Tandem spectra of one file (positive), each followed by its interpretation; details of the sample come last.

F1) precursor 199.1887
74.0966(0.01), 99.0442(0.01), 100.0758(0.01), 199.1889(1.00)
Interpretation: Ion formula C12H24NO+; adduct and structure open. The selected precursor is its M+1 isotope peak. RT 0.4 min. Collision energy 30.

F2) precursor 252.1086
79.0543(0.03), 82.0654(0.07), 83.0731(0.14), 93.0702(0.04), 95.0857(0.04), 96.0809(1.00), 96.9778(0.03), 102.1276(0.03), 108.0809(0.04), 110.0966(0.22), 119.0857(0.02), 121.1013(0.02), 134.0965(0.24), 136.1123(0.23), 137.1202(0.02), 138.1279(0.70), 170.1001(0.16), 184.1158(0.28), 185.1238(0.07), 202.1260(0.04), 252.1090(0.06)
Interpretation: Small ions: 82.0654 C5H8N+. Formula candidates: C10H22NO2S2+ (100% of fragment height); C9H18NO7+ (77% of fragment height). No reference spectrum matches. RT 0.4 min. Collision energy 30.

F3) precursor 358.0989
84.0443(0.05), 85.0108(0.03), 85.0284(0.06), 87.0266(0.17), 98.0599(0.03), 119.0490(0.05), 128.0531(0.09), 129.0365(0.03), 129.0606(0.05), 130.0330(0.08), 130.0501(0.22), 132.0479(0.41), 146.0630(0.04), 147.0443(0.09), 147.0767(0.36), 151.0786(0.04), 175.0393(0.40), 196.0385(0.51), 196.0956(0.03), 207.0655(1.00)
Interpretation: Small ions: 147.0767 C5H11N2O3+, 130.0501 C5H8NO3+, 85.0284 C4H5O2+. Formula candidates: C14H21N3O4PS+ (89% of fragment height). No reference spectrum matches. RT 0.4 min. Collision energy 30.

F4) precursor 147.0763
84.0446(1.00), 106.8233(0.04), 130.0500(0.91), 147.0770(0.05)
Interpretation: [M+H]+ of C5H10N2O3, probably Glutamine, NC(=O)CCC(N)C(=O)O. RT 0.4 min. Collision energy 30.
Peak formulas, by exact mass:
  84.0446 C4H6NO+ (loss of CH5NO2)
  130.0500 C5H8NO3+ (loss of NH3)
  147.0770 precursor
Candidates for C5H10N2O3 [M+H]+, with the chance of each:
  Glutamine, NC(=O)CCC(N)C(=O)O 0.89
  other 0.11

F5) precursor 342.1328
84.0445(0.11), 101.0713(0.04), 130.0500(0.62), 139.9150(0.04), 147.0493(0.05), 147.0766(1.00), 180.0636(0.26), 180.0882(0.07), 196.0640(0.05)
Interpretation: Small ions: 147.0766 C5H11N2O3+, 130.0500 C5H8NO3+, 84.0445 C4H6NO+. Formula candidates: C13H21N5O4P+ (73% of fragment height). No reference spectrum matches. RT 0.4 min. Collision energy 30.

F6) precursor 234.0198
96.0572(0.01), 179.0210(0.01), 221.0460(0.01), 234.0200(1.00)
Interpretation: Ion formula C6H13KNO4S+; adduct and structure open. This ion alone may not settle the call. RT 0.4 min. Collision energy 30.

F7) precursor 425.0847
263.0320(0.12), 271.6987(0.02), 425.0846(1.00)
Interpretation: C20H18NaO9+; most likely C20H18O9 as [M+Na]+. No structure assigned. This scan alone may not settle the call. RT 0.4 min. Collision energy 30.
Peak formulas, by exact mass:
  263.0320 C14H8NaO4+ (loss of C6H10O5)
  425.0846 precursor
Candidates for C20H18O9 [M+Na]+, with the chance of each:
  Alizarin-2-glucopyranoside, O=C1c2ccccc2C(=O)c2c1ccc(OC1OC(CO)C(O)C(O)C1O)c2O 0.26
  O=C1c2cccc(O)c2C(=O)c2c(OC3OC(CO)C(O)C(O)C3O)cccc21 0.03
  other 0.71

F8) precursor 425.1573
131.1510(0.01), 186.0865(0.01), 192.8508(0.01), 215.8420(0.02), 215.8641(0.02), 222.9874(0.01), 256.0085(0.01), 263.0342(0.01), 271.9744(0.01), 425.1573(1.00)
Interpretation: Best ion formula, uncertain: C22H26NaO7+. This scan alone may not settle the call. The spectrum may be mixed. RT 0.4 min. Collision energy 30.

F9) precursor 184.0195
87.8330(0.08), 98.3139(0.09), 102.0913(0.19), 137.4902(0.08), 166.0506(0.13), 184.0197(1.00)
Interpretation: Reads as inorganic or metal-containing ion. This scan alone may not settle the call. RT 0.4 min. Collision energy 30.

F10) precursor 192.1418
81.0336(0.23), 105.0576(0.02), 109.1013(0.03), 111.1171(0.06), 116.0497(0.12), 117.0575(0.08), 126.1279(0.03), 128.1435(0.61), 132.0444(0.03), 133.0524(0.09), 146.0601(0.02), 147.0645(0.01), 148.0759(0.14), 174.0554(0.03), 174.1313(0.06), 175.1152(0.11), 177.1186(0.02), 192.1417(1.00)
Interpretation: [M+H]+ of C9H21NOS, probably 8-aminooctyl-methyl-oxidosulfanium, C[S+]([O-])CCCCCCCCN. RT 0.4 min. Collision energy 30.
Peak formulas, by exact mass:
  109.1013 C8H13+ (loss of CH9NOS)
  111.1171 C8H15+ (loss of CH7NOS)
  126.1279 C8H16N+ (loss of CH6OS)
  128.1435 C8H18N+ (piece *CCCCCCCCN)
  174.1313 C9H20NS+ (loss of H2O)
  175.1152 C9H19OS+ (loss of NH3)
  192.1417 precursor
Candidates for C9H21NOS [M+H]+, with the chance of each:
  8-aminooctyl-methyl-oxidosulfanium, C[S+]([O-])CCCCCCCCN 0.71
  other 0.29

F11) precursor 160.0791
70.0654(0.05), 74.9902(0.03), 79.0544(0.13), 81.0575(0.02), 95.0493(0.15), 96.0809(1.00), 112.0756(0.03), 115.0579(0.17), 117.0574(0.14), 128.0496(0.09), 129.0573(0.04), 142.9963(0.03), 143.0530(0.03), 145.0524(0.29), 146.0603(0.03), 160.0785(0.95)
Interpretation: Best ion formula, uncertain: C7H14NOS+. The call may need more than this one scan. RT 0.4 min. Collision energy 30.
Peak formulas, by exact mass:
  70.0654 C4H8N+ (loss of C3H6OS)
  79.0544 C6H7+ (loss of CH7NOS)
  95.0493 C6H7O+ (loss of CH7NS)
  96.0809 C6H10N+ (loss of CH4OS)
  115.0579 C6H11S+ (loss of CH3NO)
Candidates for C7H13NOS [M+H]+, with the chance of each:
  6-methylsulfinylhexanenitrile, C[S+]([O-])CCCCCC#N 0.44
  6-(methylthio)hexanenitrile oxide, CSCCCCCC#[N+][O-] 0.05
  other 0.51

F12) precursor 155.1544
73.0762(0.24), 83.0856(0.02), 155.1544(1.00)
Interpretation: C9H19N2+; most likely C9H18N2 as [M+H]+. No structure assigned. Likely class: Organonitrogen compounds. RT 0.4 min. Collision energy 30.
Peak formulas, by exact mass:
  73.0762 C3H9N2+ (loss of C6H10)
  83.0856 C6H11+ (loss of C3H8N2)
  155.1544 precursor

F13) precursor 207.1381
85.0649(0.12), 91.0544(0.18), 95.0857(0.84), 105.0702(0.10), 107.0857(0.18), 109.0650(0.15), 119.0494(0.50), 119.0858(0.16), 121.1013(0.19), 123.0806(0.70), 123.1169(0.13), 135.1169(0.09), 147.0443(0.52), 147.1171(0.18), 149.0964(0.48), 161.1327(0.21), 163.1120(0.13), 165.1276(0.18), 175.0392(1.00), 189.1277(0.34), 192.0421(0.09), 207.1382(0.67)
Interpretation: Ion formula C13H19O2+; adduct and structure open. RT 0.5 min. Collision energy 30.
Peak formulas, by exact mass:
  85.0649 C5H9O+ (loss of C8H10O)
  91.0544 C7H7+ (loss of C6H12O2)
  95.0857 C7H11+ (loss of C6H8O2)
  105.0702 C8H9+ (loss of C5H10O2)
  107.0857 C8H11+ (loss of C5H8O2)
  109.0650 C7H9O+ (loss of C6H10O)
  119.0494 C8H7O+ (loss of C5H12O)
  119.0858 C9H11+ (loss of C4H8O2)
  123.0806 C8H11O+ (loss of C5H8O)
  147.1171 C11H15+ (loss of C2H4O2)
  149.0964 C10H13O+ (loss of C3H6O)
  161.1327 C12H17+ (loss of CH2O2)
  163.1120 C11H15O+ (loss of C2H4O)
  165.1276 C11H17O+ (loss of C2H2O)
  189.1277 C13H17O+ (loss of H2O)
  207.1382 precursor
Candidates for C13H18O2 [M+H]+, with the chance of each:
  4-Oxo-b-ionone, CC(=O)C=CC1=C(C)C(=O)CCC1(C)C 0.08
  3,5,5-trimethyl-4-[(E)-3-oxobut-1-enyl]cyclohex-2-en-1-one, CC(=O)C=CC1C(C)=CC(=O)CC1(C)C 0.05
  other 0.87

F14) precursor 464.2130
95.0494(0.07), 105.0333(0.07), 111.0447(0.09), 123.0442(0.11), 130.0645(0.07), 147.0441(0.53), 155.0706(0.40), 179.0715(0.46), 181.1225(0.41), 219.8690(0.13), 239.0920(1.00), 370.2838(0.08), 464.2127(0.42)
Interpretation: Best ion formula, uncertain: C20H34NO11+. RT 0.5 min. Collision energy 30.
Peak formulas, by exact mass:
  95.0494 C6H7O+
  105.0333 C7H5O+
  111.0447 C6H7O2+
  123.0442 C7H7O2+
  147.0441 C9H7O2+
  155.0706 C8H11O3+
  181.1225 C11H17O2+
  239.0920 C12H15O5+
  464.2127 precursor

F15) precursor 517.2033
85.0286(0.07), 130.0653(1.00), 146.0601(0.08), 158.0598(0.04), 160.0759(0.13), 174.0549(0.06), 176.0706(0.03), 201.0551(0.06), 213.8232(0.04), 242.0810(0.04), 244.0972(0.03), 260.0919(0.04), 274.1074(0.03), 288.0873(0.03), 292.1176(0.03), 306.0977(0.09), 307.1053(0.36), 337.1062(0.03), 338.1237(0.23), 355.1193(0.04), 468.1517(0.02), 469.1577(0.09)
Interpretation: [M+NH4]+ of C22H29NO12; a weak lead is O=C(O)Cc1cn(C2OC(CO)C(O)C(O)C2OC2OC(CO)C(O)C(O)C2O)c2ccccc12 or something close to it. RT 0.5 min. Collision energy 30.
Peak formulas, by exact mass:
  85.0286 C4H5O2+
  130.0653 C9H8N+
  146.0601 C9H8NO+
  160.0759 C10H10NO+
  174.0549 C10H8NO2+
  201.0551 C12H9O3+
  242.0810 C14H12NO3+
  306.0977 C15H16NO6+
  307.1053 C15H17NO6+•
  338.1237 C16H20NO7+ (loss of C6H13NO5)

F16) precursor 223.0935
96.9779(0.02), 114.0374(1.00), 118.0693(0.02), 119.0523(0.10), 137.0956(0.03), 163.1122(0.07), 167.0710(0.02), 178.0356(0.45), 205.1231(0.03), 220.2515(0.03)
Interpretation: C8H19N2OS2+; most likely C8H18N2OS2 as [M+H]+. No structure assigned. RT 0.5 min. Collision energy 30.
Peak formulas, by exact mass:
  114.0374 C5H8NS+ (loss of C3H11NOS)
  119.0523 C5H11OS+ (loss of C3H8N2S)
  178.0356 C6H12NOS2+ (loss of C2H7N)
Candidates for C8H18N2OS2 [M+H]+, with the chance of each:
  CN(C)C(=S)NCCCC[S+](C)[O-] (in silico) 0.20
  other 0.80

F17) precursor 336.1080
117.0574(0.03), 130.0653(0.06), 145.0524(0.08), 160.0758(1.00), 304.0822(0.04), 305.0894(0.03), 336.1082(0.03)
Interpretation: [M+H]+ of C16H17NO7; a weak lead is COn1cc(CC2(O)C(=O)OC3C(O)COC32O)c2ccccc21 or something close to it. RT 0.5 min. Collision energy 30.
Peak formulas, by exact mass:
  130.0653 C9H8N+
  160.0758 C10H10NO+ (loss of C6H8O6)
  336.1082 precursor
Candidates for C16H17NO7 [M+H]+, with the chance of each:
  COn1cc(CC2(O)C(=O)OC3C(O)COC32O)c2ccccc21 0.55
  other 0.45

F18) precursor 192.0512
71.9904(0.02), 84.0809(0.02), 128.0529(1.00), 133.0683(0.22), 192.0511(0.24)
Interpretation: [M+H]+ of C7H13NOS2, probably 1-isothiocyanato-5-(methylsulfinyl)pentane, C[S+]([O-])CCCCCN=C=S. Likely class: Sulfoxides. RT 0.5 min. Collision energy 30.
Peak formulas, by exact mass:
  128.0529 C6H10NS+ (piece *CCCCCN=C=S)
  133.0683 C6H13OS+ (piece *CCCCC[S+](C)[O-])
  192.0511 precursor
Candidates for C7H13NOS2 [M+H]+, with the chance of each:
  1-isothiocyanato-5-(methylsulfinyl)pentane, C[S+]([O-])CCCCCN=C=S 0.74
  other 0.26

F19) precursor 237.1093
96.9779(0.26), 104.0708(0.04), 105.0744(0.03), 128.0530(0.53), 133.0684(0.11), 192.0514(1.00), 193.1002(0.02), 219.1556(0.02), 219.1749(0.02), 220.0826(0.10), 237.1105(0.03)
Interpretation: [M+NH4]+ of C9H17NOS2; best candidate, uncertain: 7-Methylsulfinylheptyl isothiocyanate, C[S+]([O-])CCCCCCCN=C=S. This ion alone may not settle the call. RT 0.5 min. Collision energy 30.
Peak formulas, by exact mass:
  96.9779 CH5OS2+ (loss of C8H16N2)
  128.0530 C6H10NS+ (loss of C3H11NOS)
  133.0684 C6H13OS+ (loss of C3H8N2S)
  192.0514 C7H14NOS2+ (loss of C2H7N)
  220.0826 C9H18NOS2+ (loss of NH3)
  237.1105 precursor

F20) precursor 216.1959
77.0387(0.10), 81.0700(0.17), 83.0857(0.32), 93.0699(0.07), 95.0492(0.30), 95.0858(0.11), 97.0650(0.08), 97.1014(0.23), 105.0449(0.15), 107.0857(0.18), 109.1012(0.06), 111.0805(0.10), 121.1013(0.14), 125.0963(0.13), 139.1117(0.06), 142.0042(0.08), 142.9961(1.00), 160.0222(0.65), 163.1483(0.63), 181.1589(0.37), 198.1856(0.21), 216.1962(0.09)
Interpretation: Best ion formula, uncertain: C12H26NO2+. The spectrum may be mixed. RT 0.5 min. Collision energy 30.
Peak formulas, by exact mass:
  77.0387 C6H5+ (loss of C6H21NO2)
  81.0700 C6H9+ (loss of C6H17NO2)
  83.0857 C6H11+ (loss of C6H15NO2)
  93.0699 C7H9+ (loss of C5H17NO2)
  95.0492 C6H7O+ (loss of C6H19NO)
  95.0858 C7H11+ (loss of C5H15NO2)
  97.0650 C6H9O+ (loss of C6H17NO)
  97.1014 C7H13+ (loss of C5H13NO2)
  107.0857 C8H11+ (loss of C4H15NO2)
  109.1012 C8H13+ (loss of C4H13NO2)
  111.0805 C7H11O+ (loss of C5H15NO)
  139.1117 C9H15O+ (loss of C3H11NO)
  163.1483 C12H19+ (loss of 2 H2O + NH3)
  181.1589 C12H21O+ (loss of H2O + NH3)
  198.1856 C12H24NO+ (loss of H2O)
  216.1962 precursor

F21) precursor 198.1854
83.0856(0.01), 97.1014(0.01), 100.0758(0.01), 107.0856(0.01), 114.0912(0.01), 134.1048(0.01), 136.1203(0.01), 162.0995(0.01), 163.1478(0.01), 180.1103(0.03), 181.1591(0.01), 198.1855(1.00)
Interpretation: Ion formula C12H24NO+; adduct and structure open. This scan alone may not settle the call. RT 0.5 min. Collision energy 30.
Peak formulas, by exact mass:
  83.0856 C6H11+ (loss of C6H13NO)
  97.1014 C7H13+ (loss of C5H11NO)
  100.0758 C5H10NO+ (loss of C7H14)
  107.0856 C8H11+ (loss of C4H13NO)
  114.0912 C6H12NO+ (loss of C6H12)
  163.1478 C12H19+ (loss of H2O + NH3)
  181.1591 C12H21O+ (loss of NH3)
  198.1855 precursor

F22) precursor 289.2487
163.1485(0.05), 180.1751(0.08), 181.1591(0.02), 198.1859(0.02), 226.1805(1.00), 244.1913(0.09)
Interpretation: Best ion formula, uncertain: C15H33N2O3+. RT 0.5 min. Collision energy 30.
Peak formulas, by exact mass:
  163.1485 C12H19+ (loss of C3H14N2O3)
  180.1751 C12H22N+ (loss of C3H11NO3)
  226.1805 C13H24NO2+ (loss of C2H9NO)
  244.1913 C13H26NO3+ (loss of C2H7N)

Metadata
Organism: Arabidopsis thaliana
Mass spectrometer: Thermo Q Exactive HF hybrid Orbitrap
Method: lipidomics, CSH C18, positive mode
Material: plant tissue
Title: Arabidopsis Nit1 knockout metabolomics
